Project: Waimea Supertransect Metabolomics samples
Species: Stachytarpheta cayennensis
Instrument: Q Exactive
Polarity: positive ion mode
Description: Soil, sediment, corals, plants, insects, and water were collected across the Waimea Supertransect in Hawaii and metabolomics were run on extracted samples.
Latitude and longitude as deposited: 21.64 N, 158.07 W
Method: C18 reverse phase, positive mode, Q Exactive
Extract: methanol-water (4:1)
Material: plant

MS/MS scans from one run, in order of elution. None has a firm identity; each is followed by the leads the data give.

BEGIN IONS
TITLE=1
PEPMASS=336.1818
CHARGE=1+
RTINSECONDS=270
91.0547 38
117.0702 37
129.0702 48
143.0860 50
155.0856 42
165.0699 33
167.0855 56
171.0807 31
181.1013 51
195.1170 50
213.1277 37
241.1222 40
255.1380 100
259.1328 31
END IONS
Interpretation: Reads as calcium adduct ion (CaC14H32O6+).

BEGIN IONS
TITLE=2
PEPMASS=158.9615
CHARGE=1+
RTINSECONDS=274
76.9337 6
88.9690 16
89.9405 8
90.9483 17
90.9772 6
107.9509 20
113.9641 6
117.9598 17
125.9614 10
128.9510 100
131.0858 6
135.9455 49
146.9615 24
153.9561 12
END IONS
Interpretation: Reads as inorganic or metal-containing ion.

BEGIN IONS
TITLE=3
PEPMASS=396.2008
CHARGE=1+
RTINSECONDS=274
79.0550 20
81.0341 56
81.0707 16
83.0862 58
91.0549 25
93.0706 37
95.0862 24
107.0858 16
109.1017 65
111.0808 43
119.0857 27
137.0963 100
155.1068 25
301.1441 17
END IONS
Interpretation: C20H30NO7+; most likely C20H26O7 as [M+NH4]+. No structure assigned. A better scan would help confirm this.
Assigned peaks: m/z 79.0550 C6H7+; m/z 81.0341 C5H5O+; m/z 81.0707 C6H9+; m/z 83.0862 C6H11+; m/z 91.0549 C7H7+; m/z 93.0706 C7H9+; m/z 95.0862 C7H11+; m/z 107.0858 C8H11+; m/z 109.1017 C8H13+; m/z 111.0808 C7H11O+; m/z 119.0857 C9H11+; m/z 137.0963 C9H13O+; m/z 155.1068 C9H15O2+; m/z 301.1441 C18H21O4+ (loss of C2H9NO3)

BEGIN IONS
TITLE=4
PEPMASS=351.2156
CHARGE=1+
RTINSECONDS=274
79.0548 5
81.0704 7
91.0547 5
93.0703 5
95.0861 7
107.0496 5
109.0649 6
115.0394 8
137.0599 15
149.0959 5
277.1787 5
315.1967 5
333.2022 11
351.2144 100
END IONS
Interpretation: Mass differences fit 2 H2O to 315.1967. Low-mass fragments fit 115.0394 C5H7O3+, 107.0496 C7H7O+, 95.0861 C7H11+, 93.0703 C7H9+, 91.0547 C7H7+, 81.0704 C6H9+, 79.0548 C6H7+. Possible markers: 91.0547 (benzyl or tropylium).

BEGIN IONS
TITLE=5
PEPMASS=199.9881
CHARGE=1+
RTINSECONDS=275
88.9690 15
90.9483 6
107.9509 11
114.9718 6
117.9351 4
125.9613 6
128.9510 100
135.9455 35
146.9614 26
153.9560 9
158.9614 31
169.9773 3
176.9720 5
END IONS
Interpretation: Reads as inorganic or metal-containing ion.

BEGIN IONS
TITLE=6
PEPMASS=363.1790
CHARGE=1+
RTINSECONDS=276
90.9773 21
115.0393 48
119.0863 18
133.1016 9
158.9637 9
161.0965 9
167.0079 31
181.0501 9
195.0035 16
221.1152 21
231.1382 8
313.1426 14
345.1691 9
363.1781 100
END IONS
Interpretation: Mass differences fit H2O to 345.1691, C5H8O4 to 231.1382. Low-mass fragments fit 133.1016 C10H13+, 119.0863 C9H11+, 115.0393 C5H7O3+.

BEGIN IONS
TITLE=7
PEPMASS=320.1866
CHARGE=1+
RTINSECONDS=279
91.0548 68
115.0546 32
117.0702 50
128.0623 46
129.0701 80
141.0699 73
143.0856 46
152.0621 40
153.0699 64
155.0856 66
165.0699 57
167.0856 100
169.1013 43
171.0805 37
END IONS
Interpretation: Tentative composition C18H26NO4+.
Assigned peaks: m/z 91.0548 C7H7+; m/z 115.0546 C9H7+; m/z 117.0702 C9H9+; m/z 128.0623 C10H8+•; m/z 129.0701 C10H9+; m/z 141.0699 C11H9+; m/z 143.0856 C11H11+; m/z 152.0621 C12H8+•; m/z 153.0699 C12H9+; m/z 155.0856 C12H11+; m/z 165.0699 C13H9+; m/z 167.0856 C13H11+; m/z 169.1013 C13H13+; m/z 171.0805 C12H11O+

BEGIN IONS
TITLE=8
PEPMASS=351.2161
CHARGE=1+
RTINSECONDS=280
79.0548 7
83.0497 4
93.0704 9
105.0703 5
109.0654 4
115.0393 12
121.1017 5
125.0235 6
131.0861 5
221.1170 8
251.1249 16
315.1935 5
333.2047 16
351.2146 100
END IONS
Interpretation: Low-mass fragments fit 131.0861 C10H11+, 121.1017 C9H13+, 115.0393 C5H7O3+, 109.0654 C7H9O+, 105.0703 C8H9+, 93.0704 C7H9+, 83.0497 C5H7O+, 79.0548 C6H7+.

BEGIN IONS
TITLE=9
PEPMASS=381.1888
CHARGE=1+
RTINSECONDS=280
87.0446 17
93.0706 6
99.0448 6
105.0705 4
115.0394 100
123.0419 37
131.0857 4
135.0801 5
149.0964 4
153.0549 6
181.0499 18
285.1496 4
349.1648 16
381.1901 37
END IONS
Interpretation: Tentative composition C20H29O7+. A better scan would help confirm this.
Assigned peaks: m/z 87.0446 C4H7O2+; m/z 93.0706 C7H9+; m/z 99.0448 C5H7O2+; m/z 115.0394 C5H7O3+; m/z 131.0857 C10H11+; m/z 135.0801 C9H11O+; m/z 149.0964 C10H13O+; m/z 153.0549 C8H9O3+; m/z 181.0499 C9H9O4+; m/z 349.1648 C19H25O6+ (loss of CH4O); m/z 381.1901 precursor

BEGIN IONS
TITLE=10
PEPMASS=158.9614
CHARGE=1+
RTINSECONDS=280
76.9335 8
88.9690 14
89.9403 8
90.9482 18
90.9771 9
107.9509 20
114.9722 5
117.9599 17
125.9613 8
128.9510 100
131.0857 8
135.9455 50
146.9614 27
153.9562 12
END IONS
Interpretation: Reads as inorganic or metal-containing ion.

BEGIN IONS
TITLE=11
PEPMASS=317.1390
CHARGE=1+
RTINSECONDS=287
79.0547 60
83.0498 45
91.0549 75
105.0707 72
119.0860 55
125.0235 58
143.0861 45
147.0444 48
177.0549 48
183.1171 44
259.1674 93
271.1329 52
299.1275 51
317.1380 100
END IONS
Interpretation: Tentative composition C18H21O5+.
Assigned peaks: m/z 79.0547 C6H7+; m/z 83.0498 C5H7O+; m/z 91.0549 C7H7+; m/z 105.0707 C8H9+; m/z 119.0860 C9H11+; m/z 125.0235 C6H5O3+; m/z 143.0861 C11H11+; m/z 147.0444 C9H7O2+; m/z 177.0549 C10H9O3+; m/z 183.1171 C14H15+; m/z 271.1329 C17H19O3+ (loss of CH2O2); m/z 299.1275 C18H19O4+ (loss of H2O); m/z 317.1380 precursor
Candidates for C18H20O5 [M+H]+, with the chance of each: Sorgolactone, CC1=CC(OC=C2C(=O)OC3C4=C(CCCC4C)CC23)OC1=O 0.19; not listed 0.81

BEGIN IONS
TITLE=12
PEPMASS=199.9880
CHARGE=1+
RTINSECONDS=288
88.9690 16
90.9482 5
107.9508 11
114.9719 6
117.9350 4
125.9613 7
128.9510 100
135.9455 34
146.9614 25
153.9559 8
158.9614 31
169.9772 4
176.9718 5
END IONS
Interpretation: Reads as inorganic or metal-containing ion.

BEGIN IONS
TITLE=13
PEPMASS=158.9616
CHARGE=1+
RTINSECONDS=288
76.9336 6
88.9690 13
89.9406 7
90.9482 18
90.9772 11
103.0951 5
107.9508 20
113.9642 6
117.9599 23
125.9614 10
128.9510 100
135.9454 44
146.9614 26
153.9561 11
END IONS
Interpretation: Reads as inorganic or metal-containing ion.

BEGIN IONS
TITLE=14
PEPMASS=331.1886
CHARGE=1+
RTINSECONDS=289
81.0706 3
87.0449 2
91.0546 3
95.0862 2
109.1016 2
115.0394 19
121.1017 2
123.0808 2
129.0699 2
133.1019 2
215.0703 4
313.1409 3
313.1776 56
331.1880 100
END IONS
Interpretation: Tentative composition C18H28NaO4+.
Assigned peaks: m/z 81.0706 C6H9+; m/z 87.0449 C4H7O2+; m/z 91.0546 C7H7+; m/z 115.0394 C5H7O3+; m/z 313.1776 C18H26NaO3+ (loss of H2O); m/z 331.1880 precursor

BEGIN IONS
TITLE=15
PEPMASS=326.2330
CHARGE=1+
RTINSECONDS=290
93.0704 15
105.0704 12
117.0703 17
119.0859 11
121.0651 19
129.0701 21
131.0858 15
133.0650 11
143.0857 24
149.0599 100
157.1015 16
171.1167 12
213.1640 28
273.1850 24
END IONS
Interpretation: C18H32NO4+; most likely C18H28O4 as [M+NH4]+. No structure assigned.
Assigned peaks: m/z 93.0704 C7H9+; m/z 105.0704 C8H9+; m/z 117.0703 C9H9+; m/z 119.0859 C9H11+; m/z 121.0651 C8H9O+; m/z 129.0701 C10H9+; m/z 131.0858 C10H11+; m/z 133.0650 C9H9O+; m/z 143.0857 C11H11+; m/z 149.0599 C9H9O2+; m/z 157.1015 C12H13+; m/z 171.1167 C13H15+; m/z 213.1640 C16H21+; m/z 273.1850 C18H25O2+ (loss of 2 H2O + NH3)

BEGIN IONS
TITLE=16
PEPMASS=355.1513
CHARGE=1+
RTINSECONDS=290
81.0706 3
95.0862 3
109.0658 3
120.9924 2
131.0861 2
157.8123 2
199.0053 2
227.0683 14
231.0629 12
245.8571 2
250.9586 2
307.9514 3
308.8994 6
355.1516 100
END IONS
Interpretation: Tentative composition C19H24NaO5+.
Assigned peaks: m/z 81.0706 C6H9+; m/z 95.0862 C7H11+; m/z 109.0658 C7H9O+; m/z 131.0861 C10H11+; m/z 227.0683 C12H12NaO3+; m/z 231.0629 C11H12NaO4+; m/z 355.1516 precursor

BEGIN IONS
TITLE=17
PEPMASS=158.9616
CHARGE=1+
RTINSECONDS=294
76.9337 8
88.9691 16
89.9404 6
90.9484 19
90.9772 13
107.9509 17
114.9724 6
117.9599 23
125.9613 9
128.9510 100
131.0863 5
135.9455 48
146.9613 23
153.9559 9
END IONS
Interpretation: Reads as inorganic or metal-containing ion.

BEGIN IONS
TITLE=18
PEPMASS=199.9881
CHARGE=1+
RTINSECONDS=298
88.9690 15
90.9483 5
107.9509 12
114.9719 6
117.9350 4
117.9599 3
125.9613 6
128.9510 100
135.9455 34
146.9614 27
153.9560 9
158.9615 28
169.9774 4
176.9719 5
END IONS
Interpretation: Reads as inorganic or metal-containing ion.

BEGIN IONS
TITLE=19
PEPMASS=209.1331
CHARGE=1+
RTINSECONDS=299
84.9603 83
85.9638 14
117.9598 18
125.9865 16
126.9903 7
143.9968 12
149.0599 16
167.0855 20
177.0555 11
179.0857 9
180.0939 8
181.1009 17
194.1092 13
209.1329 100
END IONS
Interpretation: Tentative composition C16H17+. Much of the strong signal is not assigned to this ion.

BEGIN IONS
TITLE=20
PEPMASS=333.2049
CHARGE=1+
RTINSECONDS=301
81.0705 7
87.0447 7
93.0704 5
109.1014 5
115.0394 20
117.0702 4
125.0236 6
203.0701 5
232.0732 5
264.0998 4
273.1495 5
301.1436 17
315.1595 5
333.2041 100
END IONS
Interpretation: Low-mass fragments fit 117.0702 C9H9+, 115.0394 C5H7O3+, 109.1014 C8H13+, 93.0704 C7H9+, 87.0447 C4H7O2+, 81.0705 C6H9+.

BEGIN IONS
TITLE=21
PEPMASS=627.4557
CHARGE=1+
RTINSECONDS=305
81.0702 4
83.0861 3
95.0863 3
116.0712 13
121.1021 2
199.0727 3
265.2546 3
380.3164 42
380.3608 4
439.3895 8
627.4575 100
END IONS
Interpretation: Low-mass fragments fit 121.1021 C9H13+, 116.0712 C5H10NO2+, 95.0863 C7H11+, 83.0861 C6H11+, 81.0702 C6H9+. Ranked ion formulas (unconfirmed): C34H63N2O8+ (score 0.11, explains 92%).

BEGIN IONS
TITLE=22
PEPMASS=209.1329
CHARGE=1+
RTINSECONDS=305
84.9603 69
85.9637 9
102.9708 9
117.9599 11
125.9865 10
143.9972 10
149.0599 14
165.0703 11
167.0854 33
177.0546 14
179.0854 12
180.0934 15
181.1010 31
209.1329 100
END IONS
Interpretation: Tentative composition C16H17+.

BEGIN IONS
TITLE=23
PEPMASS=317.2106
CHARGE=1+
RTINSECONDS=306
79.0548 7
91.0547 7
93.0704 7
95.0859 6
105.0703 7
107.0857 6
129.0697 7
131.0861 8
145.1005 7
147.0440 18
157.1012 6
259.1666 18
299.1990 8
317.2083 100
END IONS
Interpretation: Low-mass fragments fit 157.1012 C12H13+, 131.0861 C10H11+, 129.0697 C10H9+, 107.0857 C8H11+, 105.0703 C8H9+, 95.0859 C7H11+, 93.0704 C7H9+, 91.0547 C7H7+, 79.0548 C6H7+. Possible markers: 91.0547 (benzyl or tropylium). Ranked ion formulas (unconfirmed): C18H30NaO3+ (score 0.15, explains 95%). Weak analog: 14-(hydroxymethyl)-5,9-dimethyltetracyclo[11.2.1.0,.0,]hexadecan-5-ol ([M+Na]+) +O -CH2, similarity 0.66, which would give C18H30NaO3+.

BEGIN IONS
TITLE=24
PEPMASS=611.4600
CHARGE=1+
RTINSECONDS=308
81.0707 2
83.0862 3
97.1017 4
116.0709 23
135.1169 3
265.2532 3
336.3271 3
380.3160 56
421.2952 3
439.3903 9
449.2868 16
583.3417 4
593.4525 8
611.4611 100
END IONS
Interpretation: Mass differences fit H2O to 593.4525. Ranked ion formulas (unconfirmed): C34H63N2O7+ (score 0.56, explains 83%). If right, neutral C34H62N2O7, [M+H]+. Assuming C34H63N2O7+: fragments: 593.4525 C34H61N2O6+, 439.3903 C26H51N2O3+, 421.2952 C25H41O5+, 380.3160 C23H42NO3+, 336.3271 C22H42NO+, 265.2532 C18H33O+, 135.1169 C10H15+, 116.0709 C5H10NO2+, 97.1017 C7H13+, 83.0862 C6H11+, 81.0707 C6H9+.

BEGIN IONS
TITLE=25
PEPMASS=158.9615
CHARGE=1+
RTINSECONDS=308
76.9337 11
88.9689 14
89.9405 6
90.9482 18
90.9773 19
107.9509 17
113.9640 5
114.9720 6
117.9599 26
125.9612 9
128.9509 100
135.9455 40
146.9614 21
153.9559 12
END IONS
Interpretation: Reads as inorganic or metal-containing ion.

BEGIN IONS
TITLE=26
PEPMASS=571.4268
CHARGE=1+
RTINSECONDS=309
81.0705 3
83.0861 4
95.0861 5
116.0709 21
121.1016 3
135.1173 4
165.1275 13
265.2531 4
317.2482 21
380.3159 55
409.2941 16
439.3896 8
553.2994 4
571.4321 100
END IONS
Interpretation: Low-mass fragments fit 135.1173 C10H15+, 121.1016 C9H13+, 116.0709 C5H10NO2+, 95.0861 C7H11+, 83.0861 C6H11+, 81.0705 C6H9+.

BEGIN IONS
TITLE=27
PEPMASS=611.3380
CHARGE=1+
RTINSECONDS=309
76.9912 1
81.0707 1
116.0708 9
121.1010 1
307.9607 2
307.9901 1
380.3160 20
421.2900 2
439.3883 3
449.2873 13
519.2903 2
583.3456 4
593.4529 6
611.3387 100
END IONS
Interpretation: Tentative composition C30H52NaO11+. Another ion of the same compound would help confirm this.

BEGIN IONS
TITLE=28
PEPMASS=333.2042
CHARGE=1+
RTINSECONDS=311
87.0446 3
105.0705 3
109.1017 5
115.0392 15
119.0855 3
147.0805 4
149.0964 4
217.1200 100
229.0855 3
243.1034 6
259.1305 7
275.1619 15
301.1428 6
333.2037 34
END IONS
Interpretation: The ion is C20H29O4+. A better scan would help confirm this. Much of the strong signal is not assigned to this ion.

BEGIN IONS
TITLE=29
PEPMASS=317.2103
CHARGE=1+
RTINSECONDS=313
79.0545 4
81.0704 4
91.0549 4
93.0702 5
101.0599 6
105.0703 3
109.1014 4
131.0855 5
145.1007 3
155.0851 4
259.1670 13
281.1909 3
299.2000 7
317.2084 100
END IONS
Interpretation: Mass differences fit H2O to 299.2000, 2 H2O to 281.1909. Low-mass fragments fit 131.0855 C10H11+, 109.1014 C8H13+, 105.0703 C8H9+, 93.0702 C7H9+, 91.0549 C7H7+, 81.0704 C6H9+, 79.0545 C6H7+. Possible markers: 91.0549 (benzyl or tropylium). Ranked ion formulas (unconfirmed): C18H30NaO3+ (score 0.14, explains 86%).
